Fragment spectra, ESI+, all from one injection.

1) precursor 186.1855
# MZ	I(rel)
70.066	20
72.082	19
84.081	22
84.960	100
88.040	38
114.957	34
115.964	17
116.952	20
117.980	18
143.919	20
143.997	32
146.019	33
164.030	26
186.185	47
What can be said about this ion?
Small ions: 84.081 C5H10N+. Elutes at 836 s.

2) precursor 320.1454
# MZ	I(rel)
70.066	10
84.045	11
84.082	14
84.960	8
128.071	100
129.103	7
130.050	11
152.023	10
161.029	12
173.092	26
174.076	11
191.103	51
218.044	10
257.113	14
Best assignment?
Fragment formulas: 191.103 C7H15N2O4+, 173.092 C7H13N2O3+, 128.071 C6H10NO2+. Tentatively gamma-glutamyl-meso-diaminopimelic acid, NC(CCCC(NC(=O)CCC(N)C(=O)O)C(=O)O)C(=O)O or a related isomer (C12H21N3O7, [M+H]+). Likely class: Carboxylic acids and derivatives. Estimated probability 0.51. Elutes at 833 s.
Structure candidates for C12H21N3O7 [M+H]+, most likely first: gamma-glutamyl-meso-diaminopimelic acid, NC(CCCC(NC(=O)CCC(N)C(=O)O)C(=O)O)C(=O)O 0.30 | not listed 0.70

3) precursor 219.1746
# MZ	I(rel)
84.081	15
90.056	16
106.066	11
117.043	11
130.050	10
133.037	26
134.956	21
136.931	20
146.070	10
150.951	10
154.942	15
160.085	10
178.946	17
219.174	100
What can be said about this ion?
No confident match or formula. Elutes at 834 s.

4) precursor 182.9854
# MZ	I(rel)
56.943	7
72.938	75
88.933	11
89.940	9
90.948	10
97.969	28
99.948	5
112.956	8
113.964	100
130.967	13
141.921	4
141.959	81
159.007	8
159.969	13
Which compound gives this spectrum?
Likely inorganic or metal-containing ion. Estimated probability 0.80. Elutes at 833 s.

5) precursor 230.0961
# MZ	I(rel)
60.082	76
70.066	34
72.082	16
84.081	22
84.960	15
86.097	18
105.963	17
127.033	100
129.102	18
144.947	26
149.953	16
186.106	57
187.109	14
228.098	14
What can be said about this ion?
Peaks explained: 186.106 C8H16N3S+, 127.033 C5H7N2S+, 86.097 C5H12N+, 84.081 C5H10N+, 70.066 C4H8N+, 60.082 C3H10N+. Ion formula probably C9H16N3O2S+. Estimated probability 0.86. Elutes at 833 s.

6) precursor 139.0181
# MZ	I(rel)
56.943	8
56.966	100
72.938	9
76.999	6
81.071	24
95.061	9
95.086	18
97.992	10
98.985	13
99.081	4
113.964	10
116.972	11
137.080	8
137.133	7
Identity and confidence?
Unassigned. Elutes at 838 s.

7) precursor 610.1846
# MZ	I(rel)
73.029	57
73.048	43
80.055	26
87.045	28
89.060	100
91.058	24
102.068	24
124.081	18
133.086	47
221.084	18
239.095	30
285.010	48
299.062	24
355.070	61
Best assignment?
Small ions: 133.086 C6H13O3+, 89.060 C4H9O2+, 87.045 C4H7O2+. Elutes at 836 s.

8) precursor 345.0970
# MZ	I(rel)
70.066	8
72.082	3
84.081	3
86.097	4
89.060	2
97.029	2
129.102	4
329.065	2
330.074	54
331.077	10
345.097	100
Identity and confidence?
Small ions: 86.097 C5H12N+, 84.081 C5H10N+. Elutes at 840 s.

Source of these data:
Species: Streptomyces nojiriensis
Acquired on: Q Exactive HF
Genotype: wild type
Genome: CP071139
Strain: JCM 3382
Material: culture extract
Project: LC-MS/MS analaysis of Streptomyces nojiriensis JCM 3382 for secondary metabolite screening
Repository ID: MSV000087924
